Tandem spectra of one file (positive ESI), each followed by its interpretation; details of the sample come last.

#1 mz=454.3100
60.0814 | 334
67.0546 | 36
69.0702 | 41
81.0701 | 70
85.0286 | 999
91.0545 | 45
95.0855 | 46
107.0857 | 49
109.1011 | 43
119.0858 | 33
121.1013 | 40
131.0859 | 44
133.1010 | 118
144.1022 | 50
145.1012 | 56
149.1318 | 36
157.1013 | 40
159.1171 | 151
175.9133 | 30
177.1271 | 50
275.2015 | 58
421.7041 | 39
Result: By mass alone: 159.1171 C12H15+, 145.1012 C11H13+, 144.1022 C7H14NO2+, 133.1010 C10H13+, 85.0286 C4H5O2+, 81.0701 C6H9+, 60.0814 C3H10N+. Commonly read as 85.0286 (the acylcarnitine marker), though other structures fit. Tentative formulas, best first: C24H44N3O3S+, score 0.38. Eluted at 292 s.

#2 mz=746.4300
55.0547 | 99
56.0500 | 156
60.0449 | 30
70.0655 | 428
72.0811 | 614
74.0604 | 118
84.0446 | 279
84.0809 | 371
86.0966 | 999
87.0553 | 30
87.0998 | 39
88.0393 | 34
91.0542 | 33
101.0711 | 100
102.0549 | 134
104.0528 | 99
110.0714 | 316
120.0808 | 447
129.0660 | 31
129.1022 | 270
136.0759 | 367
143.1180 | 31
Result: By mass alone: 136.0759 C8H10NO+, 120.0808 C8H10N+, 110.0714 C5H8N3+, 102.0549 C4H8NO2+, 101.0711 C4H9N2O+, 86.0966 C5H12N+, 84.0809 C5H10N+, 84.0446 C4H6NO+, 74.0604 C3H8NO+, 72.0811 C4H10N+, 70.0655 C4H8N+, 56.0500 C3H6N+, 55.0547 C4H7+. Commonly read as 136.0759 (tyrosine immonium), 120.0808 (phenylalanine immonium), 110.0714 (histidine immonium), though other structures fit. Eluted at 297 s.

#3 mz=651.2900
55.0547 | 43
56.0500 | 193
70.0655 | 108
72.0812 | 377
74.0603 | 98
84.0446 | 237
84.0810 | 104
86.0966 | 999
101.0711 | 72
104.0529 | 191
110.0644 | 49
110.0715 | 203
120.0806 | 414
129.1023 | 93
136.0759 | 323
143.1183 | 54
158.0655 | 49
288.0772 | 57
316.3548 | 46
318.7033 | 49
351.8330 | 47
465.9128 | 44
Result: By mass alone: 143.1183 C7H15N2O+, 136.0759 C8H10NO+, 120.0806 C8H10N+, 101.0711 C4H9N2O+, 86.0966 C5H12N+, 84.0810 C5H10N+, 84.0446 C4H6NO+, 74.0603 C3H8NO+, 72.0812 C4H10N+, 70.0655 C4H8N+, 56.0500 C3H6N+. Commonly read as 136.0759 (tyrosine immonium), 120.0806 (phenylalanine immonium), 86.0966 (leucine or isoleucine immonium), though other structures fit. Eluted at 367 s.

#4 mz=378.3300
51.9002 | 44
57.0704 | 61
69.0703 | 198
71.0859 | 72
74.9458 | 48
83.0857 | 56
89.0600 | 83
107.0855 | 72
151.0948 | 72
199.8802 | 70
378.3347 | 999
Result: By mass alone: 107.0855 C8H11+, 89.0600 C4H9O2+, 83.0857 C6H11+, 71.0859 C5H11+, 69.0703 C5H9+, 57.0704 C4H9+. Commonly read as 89.0600 (polyethylene glycol unit), though other structures fit. Eluted at 453 s.

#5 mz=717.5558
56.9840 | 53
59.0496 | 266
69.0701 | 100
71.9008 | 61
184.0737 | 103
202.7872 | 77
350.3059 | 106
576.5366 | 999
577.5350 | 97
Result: Precursor loses C2H8NO4P to 576.5366. By mass alone: 69.0701 C5H9+, 59.0496 C3H7O+. Tentative formulas, best first: C39H78N2O7P+, score 0.15. Eluted at 530 s.

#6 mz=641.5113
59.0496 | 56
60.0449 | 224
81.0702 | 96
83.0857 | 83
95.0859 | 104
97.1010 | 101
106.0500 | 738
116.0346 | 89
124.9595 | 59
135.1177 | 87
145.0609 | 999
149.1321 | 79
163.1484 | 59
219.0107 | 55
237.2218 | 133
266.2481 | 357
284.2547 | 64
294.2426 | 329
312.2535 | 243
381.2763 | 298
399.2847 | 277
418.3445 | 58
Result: Ion C36H69N2O7+, likely [M+H]+ of C36H68N2O7; structure open. Class: Carboxylic acids and derivatives. Eluted at 577 s.
Chance of each structure for C36H68N2O7 [M+H]+: CC(C)CCCCCCCCCCCC(=O)OC(CCCCCCCCCCC(C)C)CC(=O)NCC(=O)NC(CO)C(=O)O: 0.10 | Topostin D (D640), CCCCCCCCCCCCCC(CC(=O)NCC(=O)NC(CO)C(=O)O)OC(=O)CCCCCCCCCCCC(C)C: 0.08 | other: 0.82
Peak assignments: 59.0496: C3H7O+ | 60.0449: C2H6NO+ | 81.0702: C6H9+ | 83.0857: C6H11+ | 95.0859: C7H11+ | 97.1010: C7H13+ | 106.0500: C3H8NO3+ | 116.0346: C4H6NO3+ | 135.1177: C10H15+ | 145.0609: C5H9N2O3+ | 149.1321: C11H17+ | 163.1484: C12H19+ | 237.2218: C16H29O+ | 266.2481: C17H32NO+ | 294.2426: C18H32NO2+ | 312.2535: C18H34NO3+ | 381.2763: C21H37N2O4+ | 399.2847: C21H39N2O5+

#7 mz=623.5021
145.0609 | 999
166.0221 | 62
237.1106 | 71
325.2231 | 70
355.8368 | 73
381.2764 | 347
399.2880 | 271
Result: Tentative composition C36H67N2O6+. Another ion of the same compound would help confirm this. Eluted at 578 s.
Peak assignments: 145.0609: C5H9N2O3+ | 381.2764: C21H37N2O4+

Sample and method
Source: Mus musculus
Mass spectrometer: Q Exactive
Extract: methanol-water (1:1)
Method: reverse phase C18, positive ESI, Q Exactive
Material: caecum
Title: ABX 3D Mouse Plates 1-16
Keywords: 3DMouse
Accession: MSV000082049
